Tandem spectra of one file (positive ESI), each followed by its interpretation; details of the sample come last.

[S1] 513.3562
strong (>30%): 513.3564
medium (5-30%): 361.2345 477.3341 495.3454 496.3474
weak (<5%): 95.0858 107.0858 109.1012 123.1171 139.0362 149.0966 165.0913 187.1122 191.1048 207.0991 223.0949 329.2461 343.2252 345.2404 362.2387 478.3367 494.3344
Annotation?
Best ion formula, uncertain: C32H49O5+. A better scan would help confirm this. Retention time: 311 s.
Peak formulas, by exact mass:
m/z 95.0858 C7H11+
m/z 107.0858 C8H11+
m/z 109.1012 C8H13+
m/z 123.1171 C9H15+
m/z 149.0966 C10H13O+
m/z 165.0913 C10H13O2+
m/z 187.1122 C13H15O+
m/z 223.0949 C12H15O4+
m/z 329.2461 C22H33O2+
m/z 343.2252 C22H31O3+
m/z 345.2404 C22H33O3+
m/z 361.2345 C22H33O4+
m/z 477.3341 C32H45O3+ (loss of 2 H2O)
m/z 495.3454 C32H47O4+ (loss of H2O)
m/z 513.3564 precursor
Structure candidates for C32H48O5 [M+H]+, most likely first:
AKBA, CC(=O)OC1CCC2(C)C(CCC3(C)C2C(=O)C=C2C4C(C)C(C)CCC4(C)CCC23C)C1(C)C(=O)O: 22%
none of these: 78%

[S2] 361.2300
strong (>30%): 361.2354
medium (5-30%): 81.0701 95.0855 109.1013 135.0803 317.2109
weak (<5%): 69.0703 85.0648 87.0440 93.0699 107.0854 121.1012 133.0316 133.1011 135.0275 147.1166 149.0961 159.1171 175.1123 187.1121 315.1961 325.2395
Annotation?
By mass alone: 159.1171 C12H15+, 147.1166 C11H15+, 109.1013 C8H13+, 107.0854 C8H11+, 95.0855 C7H11+, 93.0699 C7H9+, 87.0440 C4H7O2+, 81.0701 C6H9+, 69.0703 C5H9+. Retention time: 307 s.

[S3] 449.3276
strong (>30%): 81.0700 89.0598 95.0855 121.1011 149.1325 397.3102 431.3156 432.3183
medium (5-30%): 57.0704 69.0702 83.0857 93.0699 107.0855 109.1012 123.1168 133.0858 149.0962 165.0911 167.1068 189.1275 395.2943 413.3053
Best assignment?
Best ion formula, uncertain: C27H45O5+. Another ion of the same compound would help confirm this. Retention time: 309 s.
Peak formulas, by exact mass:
m/z 57.0704 C4H9+
m/z 69.0702 C5H9+
m/z 81.0700 C6H9+
m/z 83.0857 C6H11+
m/z 93.0699 C7H9+
m/z 95.0855 C7H11+
m/z 107.0855 C8H11+
m/z 109.1012 C8H13+
m/z 123.1168 C9H15+
m/z 149.0962 C10H13O+
m/z 149.1325 C11H17+
m/z 165.0911 C10H13O2+
m/z 167.1068 C10H15O2+
m/z 189.1275 C13H17O+
m/z 395.2943 C27H39O2+ (loss of 3 H2O)
m/z 413.3053 C27H41O3+ (loss of 2 H2O)
m/z 431.3156 C27H43O4+ (loss of H2O)

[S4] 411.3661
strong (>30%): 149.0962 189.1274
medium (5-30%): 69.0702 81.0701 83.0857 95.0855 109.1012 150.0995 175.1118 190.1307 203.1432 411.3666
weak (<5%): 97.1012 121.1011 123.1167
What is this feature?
[M+H]+ of C29H46O; a weak lead is CC(C)=CCCC(C)CCCC(C)=CCCC1(C)CCc2cc(C)c(C)c(C)c2O1 or something close to it. Retention time: 309 s.
Peak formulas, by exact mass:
m/z 69.0702 C5H9+
m/z 81.0701 C6H9+
m/z 83.0857 C6H11+
m/z 95.0855 C7H11+
m/z 109.1012 C8H13+
m/z 123.1167 C9H15+
m/z 149.0962 C10H13O+
m/z 175.1118 C12H15O+
m/z 189.1274 C13H17O+
m/z 203.1432 C14H19O+
m/z 411.3666 precursor
Structure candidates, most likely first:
CC(C)=CCCC(C)CCCC(C)=CCCC1(C)CCc2cc(C)c(C)c(C)c2O1 as [M+H]+: 9%
CC(C)=CCCC(C)CCCC(C)CCCC1(C)CCc2c(C)c(O)c(C)c(C)c2O1 as [M+H-H2O]+: 6%
CC(C)=CCCC(C)CCCC(C)=CCCC1(C)CCc2c(C)cc(C)c(C)c2O1 as [M+H]+ (in silico): 3%
none of these: 82%

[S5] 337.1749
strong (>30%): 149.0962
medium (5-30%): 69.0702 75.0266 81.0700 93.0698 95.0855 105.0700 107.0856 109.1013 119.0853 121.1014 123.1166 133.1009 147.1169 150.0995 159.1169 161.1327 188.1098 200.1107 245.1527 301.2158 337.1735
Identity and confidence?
Likely formula C20H26O3 ([M+Na]+, ion C20H26NaO3+). A better scan would help confirm this. Retention time: 308 s.
Peak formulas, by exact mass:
m/z 69.0702 C5H9+
m/z 81.0700 C6H9+
m/z 93.0698 C7H9+
m/z 95.0855 C7H11+
m/z 105.0700 C8H9+
m/z 107.0856 C8H11+
m/z 109.1013 C8H13+
m/z 119.0853 C9H11+
m/z 123.1166 C9H15+
m/z 147.1169 C11H15+
m/z 149.0962 C10H13O+
m/z 159.1169 C12H15+
m/z 161.1327 C12H17+
Structure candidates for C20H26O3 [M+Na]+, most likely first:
4-Oxoretinoic acid, CC(C=CC1=C(C)C(=O)CCC1(C)C)=CC=CC(C)=CC(=O)O: 24%
CC(C)C1=C2C3CC=C(C=O)CC(=O)C3(C)CCC2(C=O)CC1: 4%
Momilactone A, C=CC1(C)CCC2C(=CC3OC(=O)C4(C)C(=O)CCC2(C)C34)C1: 3%
none of these: 69%

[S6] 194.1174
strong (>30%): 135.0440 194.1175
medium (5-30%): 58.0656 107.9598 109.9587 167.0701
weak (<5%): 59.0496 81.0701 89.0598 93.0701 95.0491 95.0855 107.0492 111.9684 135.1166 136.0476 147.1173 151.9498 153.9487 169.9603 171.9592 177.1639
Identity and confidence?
Likely formula C11H15NO2 ([M+H]+, ion C11H16NO2+). Retention time: 311 s.
Peak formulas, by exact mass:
m/z 58.0656 C3H8N+
m/z 81.0701 C6H9+
m/z 95.0491 C6H7O+ (loss of C5H9NO)
m/z 95.0855 C7H11+ (loss of C4H5NO2)
m/z 107.0492 C7H7O+ (loss of C4H9NO)
m/z 135.0440 C8H7O2+ (loss of C3H9N)
m/z 135.1166 C10H15+ (loss of CHNO2)
m/z 194.1175 precursor

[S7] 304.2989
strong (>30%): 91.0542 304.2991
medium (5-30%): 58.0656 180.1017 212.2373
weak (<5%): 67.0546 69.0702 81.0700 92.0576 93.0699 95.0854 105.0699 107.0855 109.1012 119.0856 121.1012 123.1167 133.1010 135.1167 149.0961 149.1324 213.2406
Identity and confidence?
[M]+ of C21H38N; a weak lead is Benzododecinium, CCCCCCCCCCCC[N+](C)(C)Cc1ccccc1 or something close to it. Retention time: 312 s.
Peak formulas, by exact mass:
m/z 58.0656 C3H8N+
m/z 69.0702 C5H9+
m/z 81.0700 C6H9+
m/z 91.0542 C7H7+
m/z 93.0699 C7H9+
m/z 95.0854 C7H11+
m/z 107.0855 C8H11+
m/z 109.1012 C8H13+
m/z 123.1167 C9H15+
m/z 135.1167 C10H15+
m/z 149.1324 C11H17+
m/z 212.2373 C14H30N+ (loss of C7H8)
m/z 304.2991 precursor
Structure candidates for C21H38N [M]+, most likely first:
Benzododecinium, CCCCCCCCCCCC[N+](C)(C)Cc1ccccc1: 62%
none of these: 38%

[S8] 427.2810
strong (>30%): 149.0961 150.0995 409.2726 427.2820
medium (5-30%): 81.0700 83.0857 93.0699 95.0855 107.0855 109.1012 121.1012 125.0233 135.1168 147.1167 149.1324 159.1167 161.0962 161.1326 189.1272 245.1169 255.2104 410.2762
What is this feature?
Best ion formula, uncertain: C25H40NaO4+. A better scan would help confirm this. Retention time: 312 s.
Peak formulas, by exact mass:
m/z 81.0700 C6H9+
m/z 83.0857 C6H11+
m/z 93.0699 C7H9+
m/z 95.0855 C7H11+
m/z 107.0855 C8H11+
m/z 109.1012 C8H13+
m/z 125.0233 C6H5O3+
m/z 135.1168 C10H15+
m/z 147.1167 C11H15+
m/z 149.0961 C10H13O+
m/z 149.1324 C11H17+
m/z 159.1167 C12H15+
m/z 161.0962 C11H13O+
m/z 161.1326 C12H17+
m/z 189.1272 C13H17O+
m/z 409.2726 C25H38NaO3+ (loss of H2O)
m/z 427.2820 precursor

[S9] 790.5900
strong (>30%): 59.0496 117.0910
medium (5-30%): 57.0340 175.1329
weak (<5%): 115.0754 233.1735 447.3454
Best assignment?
Likely CC(O)COC(C)COC(C)COC(C)COC(C)COC(C)COC(C)COC(C)COC(C)COC(C)COC(C)COC(C)COC(C)CO (C39H80O14, [M+NH4]+). Retention time: 310 s.
Peak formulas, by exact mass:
m/z 57.0340 C3H5O+
m/z 59.0496 C3H7O+
m/z 115.0754 C6H11O2+
m/z 117.0910 C6H13O2+
m/z 175.1329 C9H19O3+
Structure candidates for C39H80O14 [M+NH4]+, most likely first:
CC(O)COC(C)COC(C)COC(C)COC(C)COC(C)COC(C)COC(C)COC(C)COC(C)COC(C)COC(C)COC(C)CO: 77%
none of these: 23%

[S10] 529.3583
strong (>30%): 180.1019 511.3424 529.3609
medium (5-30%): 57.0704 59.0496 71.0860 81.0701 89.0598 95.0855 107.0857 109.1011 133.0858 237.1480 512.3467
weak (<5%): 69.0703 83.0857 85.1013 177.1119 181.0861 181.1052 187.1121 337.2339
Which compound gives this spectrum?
By mass alone: 109.1011 C8H13+, 107.0857 C8H11+, 95.0855 C7H11+, 89.0598 C4H9O2+, 85.1013 C6H13+, 83.0857 C6H11+, 81.0701 C6H9+, 71.0860 C5H11+, 69.0703 C5H9+, 59.0496 C3H7O+, 57.0704 C4H9+. Possible markers: 89.0598 (polyethylene glycol unit). Retention time: 308 s.

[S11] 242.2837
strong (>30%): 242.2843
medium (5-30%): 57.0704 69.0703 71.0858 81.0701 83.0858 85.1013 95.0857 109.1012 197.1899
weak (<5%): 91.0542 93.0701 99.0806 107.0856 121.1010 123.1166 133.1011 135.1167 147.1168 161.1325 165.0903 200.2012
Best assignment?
Composition C16H36N+; not identified further. A better scan would help confirm this. Retention time: 307 s.
Peak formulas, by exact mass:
m/z 57.0704 C4H9+
m/z 69.0703 C5H9+
m/z 71.0858 C5H11+
m/z 83.0858 C6H11+
m/z 85.1013 C6H13+
m/z 242.2843 precursor

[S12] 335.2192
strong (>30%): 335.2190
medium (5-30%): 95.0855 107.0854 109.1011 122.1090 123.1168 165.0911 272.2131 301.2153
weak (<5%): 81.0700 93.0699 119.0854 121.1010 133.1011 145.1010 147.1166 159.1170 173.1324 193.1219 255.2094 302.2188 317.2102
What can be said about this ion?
Likely formula C20H30O4 ([M+H]+, ion C20H31O4+). Retention time: 311 s.
Peak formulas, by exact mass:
m/z 81.0700 C6H9+
m/z 93.0699 C7H9+
m/z 95.0855 C7H11+
m/z 107.0854 C8H11+
m/z 109.1011 C8H13+
m/z 119.0854 C9H11+
m/z 123.1168 C9H15+
m/z 145.1010 C11H13+
m/z 147.1166 C11H15+
m/z 159.1170 C12H15+
m/z 165.0911 C10H13O2+
m/z 173.1324 C13H17+
m/z 193.1219 C12H17O2+
m/z 255.2094 C19H27+ (loss of CH4O4)
m/z 317.2102 C20H29O3+ (loss of H2O)
m/z 335.2190 precursor
Structure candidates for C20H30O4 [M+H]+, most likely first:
9,13-Epidioxy-8(14)-abieten-18-oic acid, CC(C)C12C=C3CCC4C(C)(C(=O)O)CCCC4(C)C3(CC1)OO2: 6%
CC(C)(OO)C1=CC2=CCC3C(C)(C(=O)O)CCCC3(C)C2CC1: 5%
CC(C)C1=CC23CCC4C(C)(C(=O)O)CCCC4(C)C2CC1OO3: 4%
none of these: 85%

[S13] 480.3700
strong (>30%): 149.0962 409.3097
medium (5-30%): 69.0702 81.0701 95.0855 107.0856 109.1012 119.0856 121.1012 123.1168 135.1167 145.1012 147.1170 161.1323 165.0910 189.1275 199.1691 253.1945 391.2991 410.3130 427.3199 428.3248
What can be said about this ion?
Likely formula C28H46O5 ([M+NH4]+, ion C28H50NO5+). A better scan would help confirm this. Retention time: 305 s.
Peak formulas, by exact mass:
m/z 69.0702 C5H9+
m/z 81.0701 C6H9+
m/z 95.0855 C7H11+
m/z 107.0856 C8H11+
m/z 109.1012 C8H13+
m/z 119.0856 C9H11+
m/z 123.1168 C9H15+
m/z 135.1167 C10H15+
m/z 145.1012 C11H13+
m/z 147.1170 C11H15+
m/z 149.0962 C10H13O+
m/z 161.1323 C12H17+
m/z 165.0910 C10H13O2+
m/z 189.1275 C13H17O+
m/z 199.1691 C12H23O2+
m/z 253.1945 C19H25+
m/z 391.2991 C28H39O+ (loss of H11NO4)
m/z 409.3097 C28H41O2+ (loss of H9NO3)
m/z 427.3199 C28H43O3+ (loss of 2 H2O + NH3)

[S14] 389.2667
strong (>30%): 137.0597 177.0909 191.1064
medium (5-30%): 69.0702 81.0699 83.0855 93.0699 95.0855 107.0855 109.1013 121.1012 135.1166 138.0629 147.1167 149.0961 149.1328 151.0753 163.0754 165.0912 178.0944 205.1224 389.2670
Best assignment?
Best ion formula, uncertain: C24H37O4+. Retention time: 309 s.
Peak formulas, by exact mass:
m/z 69.0702 C5H9+
m/z 81.0699 C6H9+
m/z 83.0855 C6H11+
m/z 93.0699 C7H9+
m/z 95.0855 C7H11+
m/z 107.0855 C8H11+
m/z 109.1013 C8H13+
m/z 135.1166 C10H15+
m/z 137.0597 C8H9O2+
m/z 147.1167 C11H15+
m/z 149.0961 C10H13O+
m/z 149.1328 C11H17+
m/z 151.0753 C9H11O2+
m/z 163.0754 C10H11O2+
m/z 165.0912 C10H13O2+
m/z 177.0909 C11H13O2+
m/z 191.1064 C12H15O2+
m/z 205.1224 C13H17O2+
m/z 389.2670 precursor

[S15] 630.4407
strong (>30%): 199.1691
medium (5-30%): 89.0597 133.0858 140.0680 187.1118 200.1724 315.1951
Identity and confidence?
Likely CCCCCCCCCC(=O)OCCOCCOCCOCCOCCOCCOCCOCCOCCOCCO (C30H60O12, [M+NH4]+). Retention time: 305 s.
Peak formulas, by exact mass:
m/z 89.0597 C4H9O2+ from *CCOCCO
m/z 187.1118 C13H15O+
m/z 199.1691 C12H23O2+ from *CCOC(=O)CCCCCCCCC
m/z 315.1951 C20H27O3+
Structure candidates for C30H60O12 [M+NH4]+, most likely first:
CCCCCCCCCC(=O)OCCOCCOCCOCCOCCOCCOCCOCCOCCOCCO: 72%
none of these: 28%

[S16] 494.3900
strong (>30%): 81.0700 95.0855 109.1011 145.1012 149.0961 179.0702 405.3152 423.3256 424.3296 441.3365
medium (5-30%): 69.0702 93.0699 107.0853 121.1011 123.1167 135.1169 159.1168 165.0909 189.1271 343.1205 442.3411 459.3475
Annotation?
By mass alone: 159.1168 C12H15+, 145.1012 C11H13+, 135.1169 C10H15+, 123.1167 C9H15+, 109.1011 C8H13+, 107.0853 C8H11+, 95.0855 C7H11+, 93.0699 C7H9+, 81.0700 C6H9+, 69.0702 C5H9+. Retention time: 306 s.

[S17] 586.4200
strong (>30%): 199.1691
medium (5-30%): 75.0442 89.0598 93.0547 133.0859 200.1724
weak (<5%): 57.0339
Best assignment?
[M+NH4]+ of C28H56O11; best candidate, uncertain: CCCCCCCCCC(=O)OCCOCCOCCOCCOCCOCCOCCOCCOCCO. Retention time: 305 s.
Peak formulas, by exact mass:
m/z 57.0339 C3H5O+
m/z 75.0442 C3H7O2+
m/z 89.0598 C4H9O2+
m/z 93.0547 C3H9O3+
m/z 199.1691 C12H23O2+
Structure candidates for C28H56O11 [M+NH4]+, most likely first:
CCCCCCCCCC(=O)OCCOCCOCCOCCOCCOCCOCCOCCOCCO: 70%
none of these: 30%

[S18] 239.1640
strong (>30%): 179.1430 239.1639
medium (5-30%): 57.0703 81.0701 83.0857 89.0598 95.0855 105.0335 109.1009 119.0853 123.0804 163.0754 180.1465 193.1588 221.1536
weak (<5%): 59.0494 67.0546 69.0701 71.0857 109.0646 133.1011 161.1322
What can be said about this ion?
[M+H]+ of C14H22O3; best candidate, uncertain: 3,4-Dimethyl-5-pentyl-2-furanpropanoic acid, CCCCCc1oc(CCC(=O)O)c(C)c1C. Retention time: 312 s.
Peak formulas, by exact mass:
m/z 57.0703 C4H9+
m/z 69.0701 C5H9+
m/z 81.0701 C6H9+
m/z 83.0857 C6H11+
m/z 95.0855 C7H11+
m/z 105.0335 C7H5O+
m/z 109.0646 C7H9O+
m/z 109.1009 C8H13+
m/z 119.0853 C9H11+
m/z 123.0804 C8H11O+
m/z 179.1430 C12H19O+ (loss of C2H4O2)
m/z 193.1588 C13H21O+ (loss of CH2O2)
m/z 221.1536 C14H21O2+ (loss of H2O)
m/z 239.1639 precursor
Structure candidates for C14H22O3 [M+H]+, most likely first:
3,4-Dimethyl-5-pentyl-2-furanpropanoic acid, CCCCCc1oc(CCC(=O)O)c(C)c1C: 55%
3-(5-heptylfuran-2-yl)propanoic acid, CCCCCCCc1ccc(CCC(=O)O)o1: 3%
none of these: 42%

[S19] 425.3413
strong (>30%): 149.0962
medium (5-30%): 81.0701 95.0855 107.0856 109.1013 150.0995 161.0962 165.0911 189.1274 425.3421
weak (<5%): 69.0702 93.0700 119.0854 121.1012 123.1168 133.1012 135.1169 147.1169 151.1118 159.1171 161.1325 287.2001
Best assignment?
[M+H]+ of C29H44O2; a weak lead is alpha-Tocotrienol, CC(C)=CCCC(C)=CCCC(C)=CCCC1(C)CCc2c(C)c(O)c(C)c(C)c2O1 or something close to it. Retention time: 310 s.
Peak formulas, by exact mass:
m/z 69.0702 C5H9+
m/z 81.0701 C6H9+
m/z 95.0855 C7H11+
m/z 107.0856 C8H11+
m/z 109.1013 C8H13+
m/z 123.1168 C9H15+
m/z 135.1169 C10H15+
m/z 149.0962 C10H13O+
m/z 151.1118 C10H15O+
m/z 161.0962 C11H13O+
m/z 165.0911 C10H13O2+
m/z 189.1274 C13H17O+
m/z 287.2001 C19H27O2+
m/z 425.3421 precursor
Structure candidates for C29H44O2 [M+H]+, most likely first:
alpha-Tocotrienol, CC(C)=CCCC(C)=CCCC(C)=CCCC1(C)CCc2c(C)c(O)c(C)c(C)c2O1: 31%
CC(=CCCC(C)=CCCC(C)=CCCC1(C)CCc2c(C)cc(C)c(C)c2O1)CO (in silico): 6%
CC(C)C1=C2C3CCC4C(C)(CCC5C(C)(C)CCCC54C)C3CCC2(C=O)CC1=O: 3%
none of these: 60%

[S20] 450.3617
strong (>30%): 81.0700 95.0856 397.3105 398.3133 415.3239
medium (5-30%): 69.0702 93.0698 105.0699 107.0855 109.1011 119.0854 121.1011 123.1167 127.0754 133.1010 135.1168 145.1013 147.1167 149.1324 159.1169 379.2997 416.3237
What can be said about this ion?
Likely formula C27H44O4 ([M+NH4]+, ion C27H48NO4+). Retention time: 312 s.
Peak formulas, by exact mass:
m/z 69.0702 C5H9+
m/z 81.0700 C6H9+
m/z 93.0698 C7H9+
m/z 95.0856 C7H11+
m/z 105.0699 C8H9+
m/z 107.0855 C8H11+
m/z 109.1011 C8H13+
m/z 119.0854 C9H11+
m/z 123.1167 C9H15+
m/z 127.0754 C7H11O2+
m/z 135.1168 C10H15+
m/z 145.1013 C11H13+
m/z 147.1167 C11H15+
m/z 149.1324 C11H17+
m/z 159.1169 C12H15+
m/z 379.2997 C27H39O+ (loss of H9NO3)
m/z 397.3105 C27H41O2+ (loss of 2 H2O + NH3)
m/z 415.3239 C27H43O3+ (loss of H2O + NH3)
Structure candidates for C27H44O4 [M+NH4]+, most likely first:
3beta,7alpha-Dihydroxy-5-cholestenoate, CC(CCCC(C)C1CCC2C3C(O)C=C4CC(O)CCC4(C)C3CCC12C)C(=O)O: 17%
CC(CCCC(C)C1CCC2C3=CCC4CC(O)CCC4(C)C3CC(O)C21C)C(=O)O (in silico): 3%
none of these: 80%

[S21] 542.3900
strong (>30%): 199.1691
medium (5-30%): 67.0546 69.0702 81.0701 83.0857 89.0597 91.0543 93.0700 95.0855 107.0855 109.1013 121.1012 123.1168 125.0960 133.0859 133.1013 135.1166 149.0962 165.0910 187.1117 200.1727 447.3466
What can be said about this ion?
Best ion formula, uncertain: C26H56NO10+. The call may need more than this one scan. Retention time: 306 s.
Peak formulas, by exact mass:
m/z 67.0546 C5H7+
m/z 69.0702 C5H9+
m/z 81.0701 C6H9+
m/z 83.0857 C6H11+
m/z 89.0597 C4H9O2+
m/z 91.0543 C7H7+
m/z 93.0700 C7H9+
m/z 95.0855 C7H11+
m/z 107.0855 C8H11+
m/z 109.1013 C8H13+
m/z 123.1168 C9H15+
m/z 125.0960 C8H13O+
m/z 135.1166 C10H15+
m/z 149.0962 C10H13O+
m/z 165.0910 C10H13O2+
m/z 187.1117 C13H15O+
m/z 199.1691 C12H23O2+

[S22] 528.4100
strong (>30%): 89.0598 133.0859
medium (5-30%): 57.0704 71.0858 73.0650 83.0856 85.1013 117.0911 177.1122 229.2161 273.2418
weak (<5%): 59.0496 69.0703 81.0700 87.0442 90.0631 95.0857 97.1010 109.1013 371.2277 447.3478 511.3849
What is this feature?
[M+NH4]+ of C26H54O9; probably CCCCCCCCCCOCCOCCOCCOCCOCCOCCOCCOCCO or a near isomer. Retention time: 313 s.
Peak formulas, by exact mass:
m/z 57.0704 C4H9+
m/z 69.0703 C5H9+
m/z 71.0858 C5H11+
m/z 73.0650 C4H9O+
m/z 81.0700 C6H9+
m/z 83.0856 C6H11+
m/z 85.1013 C6H13+
m/z 87.0442 C4H7O2+
m/z 89.0598 C4H9O2+
m/z 95.0857 C7H11+
m/z 97.1010 C7H13+
m/z 109.1013 C8H13+
m/z 117.0911 C6H13O2+
m/z 177.1122 C8H17O4+
m/z 229.2161 C14H29O2+
m/z 273.2418 C16H33O3+
m/z 511.3849 C26H55O9+ (loss of NH3)
Structure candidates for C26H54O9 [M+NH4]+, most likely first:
CCCCCCCCCCOCCOCCOCCOCCOCCOCCOCCOCCO: 70%
none of these: 30%

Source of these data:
Sample origin: Rattus norvegicus
Acquired on: Q Exactive
Material: feces
Data set: ONR RatStudy
